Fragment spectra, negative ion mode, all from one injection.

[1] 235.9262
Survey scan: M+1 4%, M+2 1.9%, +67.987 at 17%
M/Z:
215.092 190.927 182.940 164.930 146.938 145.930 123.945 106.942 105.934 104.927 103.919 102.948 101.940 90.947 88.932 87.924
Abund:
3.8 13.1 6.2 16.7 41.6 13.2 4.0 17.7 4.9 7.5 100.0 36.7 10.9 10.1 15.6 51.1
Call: Reads as inorganic or metal-containing ion. Confidence 0.80. tR 6.6 min.

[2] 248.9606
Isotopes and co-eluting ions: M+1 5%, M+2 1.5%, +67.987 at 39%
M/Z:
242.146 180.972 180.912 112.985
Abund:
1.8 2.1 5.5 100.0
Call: Reads as inorganic or metal-containing ion. This scan alone may not settle the call. Confidence 0.78. tR 6.7 min.

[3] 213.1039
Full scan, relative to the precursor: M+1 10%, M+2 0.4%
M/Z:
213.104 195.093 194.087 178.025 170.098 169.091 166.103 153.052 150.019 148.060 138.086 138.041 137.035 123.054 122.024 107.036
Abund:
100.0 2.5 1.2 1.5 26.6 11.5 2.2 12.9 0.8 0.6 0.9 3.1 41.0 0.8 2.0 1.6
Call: Mass differences fit HNCO to 170.098. tR 6.8 min.

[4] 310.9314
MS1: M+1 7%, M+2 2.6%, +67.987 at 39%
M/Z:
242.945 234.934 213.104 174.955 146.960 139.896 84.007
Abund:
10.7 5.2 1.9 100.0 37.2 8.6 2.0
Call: Reads as inorganic or metal-containing ion. Confidence 0.80. tR 6.9 min.

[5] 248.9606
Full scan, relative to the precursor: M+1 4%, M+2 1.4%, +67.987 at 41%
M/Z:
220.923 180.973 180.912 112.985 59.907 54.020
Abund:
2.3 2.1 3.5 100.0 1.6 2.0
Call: Likely salt cluster ion: C4H4O8Na3-. This scan alone may not settle the call. Confidence 0.95. tR 7.2 min.

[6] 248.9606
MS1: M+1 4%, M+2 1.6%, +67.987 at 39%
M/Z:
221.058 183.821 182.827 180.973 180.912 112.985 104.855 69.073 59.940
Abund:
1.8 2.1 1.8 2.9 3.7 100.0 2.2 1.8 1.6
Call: Likely salt cluster ion: C4H4O8Na3-. This scan alone may not settle the call. Confidence 0.95. tR 7.8 min.

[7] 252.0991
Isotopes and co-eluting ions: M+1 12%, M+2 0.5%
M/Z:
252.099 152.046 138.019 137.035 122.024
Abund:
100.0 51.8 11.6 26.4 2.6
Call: Ion formula probably C11H14N3O4-. Confidence 0.51. tR 7.8 min.
Chance of each structure for C11H15N3O4 [M-H]-: tert-butyl N-(4-nitroanilino)carbamate, CC(C)(C)OC(=O)NNc1ccc([N+](=O)[O-])cc1: 18%; something else: 82%
Peak assignments: 122.024 C6H4NO2-; 137.035 C6H5N2O2-; 138.019 C6H4NO3-; 152.046 C6H6N3O2-; 252.099 precursor

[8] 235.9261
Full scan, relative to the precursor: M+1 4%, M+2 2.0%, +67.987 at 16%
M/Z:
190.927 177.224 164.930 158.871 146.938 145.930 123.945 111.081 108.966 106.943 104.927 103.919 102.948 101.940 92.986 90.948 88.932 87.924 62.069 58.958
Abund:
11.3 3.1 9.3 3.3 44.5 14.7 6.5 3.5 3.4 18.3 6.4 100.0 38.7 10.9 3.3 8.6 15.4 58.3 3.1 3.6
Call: Reads as inorganic or metal-containing ion. Confidence 0.80. tR 7.9 min.

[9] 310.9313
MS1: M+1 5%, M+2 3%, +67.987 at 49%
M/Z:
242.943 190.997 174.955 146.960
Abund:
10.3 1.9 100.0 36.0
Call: Reads as inorganic or metal-containing ion. Confidence 0.80. tR 8.1 min.

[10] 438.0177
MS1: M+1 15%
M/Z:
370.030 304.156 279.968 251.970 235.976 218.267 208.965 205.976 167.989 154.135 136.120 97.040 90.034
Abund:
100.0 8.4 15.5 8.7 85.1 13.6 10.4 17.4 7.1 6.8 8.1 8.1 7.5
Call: Reads as inorganic or metal-containing ion. Confidence 0.80. tR 8.1 min.

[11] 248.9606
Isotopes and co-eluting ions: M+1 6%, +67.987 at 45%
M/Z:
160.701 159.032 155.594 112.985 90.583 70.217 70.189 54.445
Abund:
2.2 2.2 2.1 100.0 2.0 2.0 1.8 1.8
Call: Likely salt cluster ion: C4H4O8Na3-. This scan alone may not settle the call. Confidence 0.95. tR 8.1 min.

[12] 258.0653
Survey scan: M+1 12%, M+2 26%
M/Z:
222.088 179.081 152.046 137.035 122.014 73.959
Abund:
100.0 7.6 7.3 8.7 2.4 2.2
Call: C10H13ClN3O3-; most likely C10H13N3O3 as [M+Cl]-. No structure assigned. This ion alone may not settle the call. Confidence 0.88. tR 8.2 min.
Peak assignments: 137.035 C6H5N2O2-; 152.046 C6H6N3O2-; 179.081 C9H11N2O2- (CH2ClNO lost); 222.088 C10H12N3O3- (HCl lost)

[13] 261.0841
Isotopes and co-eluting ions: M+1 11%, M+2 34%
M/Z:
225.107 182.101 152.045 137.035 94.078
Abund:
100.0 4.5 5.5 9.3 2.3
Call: Mass differences fit HCl to 225.107. Ranked ion formulas (unconfirmed): C16H15ClF- (61% of fragment height). tR 8.2 min.

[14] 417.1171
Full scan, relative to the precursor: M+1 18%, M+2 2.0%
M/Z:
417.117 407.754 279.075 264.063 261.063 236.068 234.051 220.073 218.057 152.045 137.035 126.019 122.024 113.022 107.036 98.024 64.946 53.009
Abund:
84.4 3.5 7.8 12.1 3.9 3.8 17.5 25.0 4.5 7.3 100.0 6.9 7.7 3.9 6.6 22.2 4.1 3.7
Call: Unknown. tR 8.4 min.

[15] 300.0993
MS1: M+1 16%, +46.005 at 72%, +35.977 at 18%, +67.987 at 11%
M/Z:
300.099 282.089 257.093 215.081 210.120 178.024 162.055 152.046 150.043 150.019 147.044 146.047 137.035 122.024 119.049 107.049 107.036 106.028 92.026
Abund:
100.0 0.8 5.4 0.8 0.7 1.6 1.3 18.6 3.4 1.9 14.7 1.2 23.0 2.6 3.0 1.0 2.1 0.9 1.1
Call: Ion formula probably C15H14N3O4-. Confidence 0.83. tR 8.5 min.
Peak assignments: 92.026 C4H2N3-; 107.049 C7H7O-; 119.049 C8H7O-; 122.024 C6H4NO2-; 137.035 C6H5N2O2-; 147.044 C9H7O2-; 150.019 C7H4NO3-; 150.043 C7H6N2O2-•; 152.046 C6H6N3O2-; 162.055 C9H8NO2-; 178.024 C7H4N3O3-; 257.093 C14H13N2O3- (HNCO lost); 300.099 precursor

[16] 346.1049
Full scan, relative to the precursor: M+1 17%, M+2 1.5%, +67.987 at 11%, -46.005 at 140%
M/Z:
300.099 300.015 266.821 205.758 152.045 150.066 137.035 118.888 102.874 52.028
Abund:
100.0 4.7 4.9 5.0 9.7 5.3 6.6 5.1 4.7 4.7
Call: Ion formula probably C16H16N3O6-. This scan alone may not settle the call. tR 8.5 min.

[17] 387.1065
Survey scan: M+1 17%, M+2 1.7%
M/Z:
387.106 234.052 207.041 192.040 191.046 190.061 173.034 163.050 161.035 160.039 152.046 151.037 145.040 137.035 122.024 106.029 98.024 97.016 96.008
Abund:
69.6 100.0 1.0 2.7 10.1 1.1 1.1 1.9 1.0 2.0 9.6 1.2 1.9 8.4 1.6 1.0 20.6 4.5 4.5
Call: Unassigned. tR 8.6 min.

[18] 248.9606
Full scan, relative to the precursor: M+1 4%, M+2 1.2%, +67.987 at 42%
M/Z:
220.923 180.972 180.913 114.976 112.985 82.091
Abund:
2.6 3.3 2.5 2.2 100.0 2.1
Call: Likely salt cluster ion: C4H4O8Na3-. This scan alone may not settle the call. Confidence 0.95. tR 8.6 min.

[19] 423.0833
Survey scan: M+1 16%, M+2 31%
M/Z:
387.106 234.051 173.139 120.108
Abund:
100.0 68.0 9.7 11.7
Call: Ion formula probably C19H15ClF3N4O2-. Confidence 0.62. tR 8.7 min.
Peak assignments: 387.106 C19H14F3N4O2- (HCl lost)

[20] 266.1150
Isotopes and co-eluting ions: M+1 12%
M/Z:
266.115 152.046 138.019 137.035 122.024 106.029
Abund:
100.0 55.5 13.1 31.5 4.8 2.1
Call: Ranked ion formulas (unconfirmed): C12H16N3O4- (82% of fragment height). tR 9.0 min.

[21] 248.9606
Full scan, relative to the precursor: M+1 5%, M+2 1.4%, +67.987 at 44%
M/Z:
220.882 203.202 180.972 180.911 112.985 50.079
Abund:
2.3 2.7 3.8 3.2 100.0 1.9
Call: Likely salt cluster ion: C4H4O8Na3-. This scan alone may not settle the call. Confidence 0.95. tR 9.0 min.

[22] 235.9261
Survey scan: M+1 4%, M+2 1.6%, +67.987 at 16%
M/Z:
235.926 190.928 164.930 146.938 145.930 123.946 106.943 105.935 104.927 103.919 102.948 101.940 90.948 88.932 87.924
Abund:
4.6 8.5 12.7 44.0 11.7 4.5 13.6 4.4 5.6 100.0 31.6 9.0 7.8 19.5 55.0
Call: Reads as inorganic or metal-containing ion. Confidence 0.80. tR 9.1 min.

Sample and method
Organism or sample type: Homo sapiens
MS platform: Thermo Q Exactive HF hybrid Orbitrap
This injection: material: stool; time: infancy; clinical group: no peanut allergy; method: reversed phase C18, negative mode, targeted PRM, derivatized SCFA; treatment: control_infant; chromatography: Reversed phase; Acquity BEH C18 (150 x 2mm, 1.7um)
Data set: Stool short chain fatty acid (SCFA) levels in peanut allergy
